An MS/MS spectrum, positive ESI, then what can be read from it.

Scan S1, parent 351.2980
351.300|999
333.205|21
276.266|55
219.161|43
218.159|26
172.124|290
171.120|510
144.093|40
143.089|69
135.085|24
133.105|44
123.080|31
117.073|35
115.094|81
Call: Losses from the precursor: C2H5NO2 to 276.266. Small ions: 123.080 C8H11O+. No formula scored well. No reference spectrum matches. Elutes at 651 s.

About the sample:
Species: Homo sapiens
Mass spectrometer: LTQ Velos ETD
Clinical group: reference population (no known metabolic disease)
Method: lipidomics LC-MS/MS positive mode
Material: cerebrospinal fluid
Study: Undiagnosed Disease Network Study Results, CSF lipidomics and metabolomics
